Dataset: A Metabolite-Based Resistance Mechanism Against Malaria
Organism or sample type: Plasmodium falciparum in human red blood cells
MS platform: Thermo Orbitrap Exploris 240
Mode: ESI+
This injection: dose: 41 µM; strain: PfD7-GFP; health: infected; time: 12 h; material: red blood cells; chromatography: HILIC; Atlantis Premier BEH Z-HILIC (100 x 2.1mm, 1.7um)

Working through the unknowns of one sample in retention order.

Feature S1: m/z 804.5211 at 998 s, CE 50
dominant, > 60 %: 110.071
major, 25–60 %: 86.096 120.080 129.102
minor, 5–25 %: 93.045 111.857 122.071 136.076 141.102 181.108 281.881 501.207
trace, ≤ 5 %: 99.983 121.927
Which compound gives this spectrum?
By mass alone: 141.102 C7H13N2O+, 136.076 C8H10NO+, 129.102 C6H13N2O+, 120.080 C8H10N+, 110.071 C5H8N3+, 93.045 C5H5N2+, 86.096 C5H12N+. The spectrum may be mixed.

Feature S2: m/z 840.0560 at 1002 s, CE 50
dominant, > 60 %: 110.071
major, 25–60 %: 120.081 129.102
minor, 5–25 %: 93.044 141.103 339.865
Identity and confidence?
By mass alone: 129.102 C6H13N2O+, 120.081 C8H10N+, 110.071 C5H8N3+, 93.044 C5H5N2+.

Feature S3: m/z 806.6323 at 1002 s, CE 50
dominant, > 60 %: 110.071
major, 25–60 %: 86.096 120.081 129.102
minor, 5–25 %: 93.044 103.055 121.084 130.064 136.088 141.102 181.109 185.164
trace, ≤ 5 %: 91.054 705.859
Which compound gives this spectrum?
By mass alone: 141.102 C7H13N2O+, 129.102 C6H13N2O+, 120.081 C8H10N+, 110.071 C5H8N3+, 103.055 C8H7+, 93.044 C5H5N2+, 86.096 C5H12N+. The spectrum may be mixed.

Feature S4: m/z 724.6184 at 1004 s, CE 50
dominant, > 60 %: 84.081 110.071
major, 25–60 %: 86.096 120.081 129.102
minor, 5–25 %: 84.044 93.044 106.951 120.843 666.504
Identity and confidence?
Ranked ion formulas (unconfirmed): C42H82N3O6+, score 0.47. By mass alone: 129.102 C6H13N2O+, 110.071 C5H8N3+, 93.044 C5H5N2+, 86.096 C5H12N+, 84.081 C5H10N+, 84.044 C4H6NO+. The spectrum may be mixed.

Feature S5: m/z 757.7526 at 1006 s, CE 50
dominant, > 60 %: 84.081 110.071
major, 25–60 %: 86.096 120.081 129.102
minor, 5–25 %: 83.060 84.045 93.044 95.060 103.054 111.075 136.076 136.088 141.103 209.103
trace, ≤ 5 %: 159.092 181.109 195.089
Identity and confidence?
By mass alone: 136.076 C8H10NO+, 129.102 C6H13N2O+, 120.081 C8H10N+, 110.071 C5H8N3+, 103.054 C8H7+, 95.060 C5H7N2+, 93.044 C5H5N2+, 86.096 C5H12N+, 84.081 C5H10N+, 84.045 C4H6NO+, 83.060 C4H7N2+.

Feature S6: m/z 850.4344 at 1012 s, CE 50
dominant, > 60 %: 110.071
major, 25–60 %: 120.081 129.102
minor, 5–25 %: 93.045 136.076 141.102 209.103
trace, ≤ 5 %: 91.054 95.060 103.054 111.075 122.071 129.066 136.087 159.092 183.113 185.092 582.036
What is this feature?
By mass alone: 141.102 C7H13N2O+, 136.076 C8H10NO+, 129.102 C6H13N2O+, 120.081 C8H10N+, 110.071 C5H8N3+, 93.045 C5H5N2+.

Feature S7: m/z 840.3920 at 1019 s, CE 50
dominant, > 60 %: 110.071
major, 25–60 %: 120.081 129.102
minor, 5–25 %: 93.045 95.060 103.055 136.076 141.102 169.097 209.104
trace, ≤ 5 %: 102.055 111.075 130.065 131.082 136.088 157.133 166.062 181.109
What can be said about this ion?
By mass alone: 169.097 C8H13N2O2+, 141.102 C7H13N2O+, 136.076 C8H10NO+, 129.102 C6H13N2O+, 120.081 C8H10N+, 110.071 C5H8N3+, 103.055 C8H7+, 95.060 C5H7N2+, 93.045 C5H5N2+. The spectrum may be mixed.

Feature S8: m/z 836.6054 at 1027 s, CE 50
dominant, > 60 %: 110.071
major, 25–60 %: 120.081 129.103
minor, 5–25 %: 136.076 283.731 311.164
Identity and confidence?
By mass alone: 120.081 C8H10N+, 110.071 C5H8N3+.
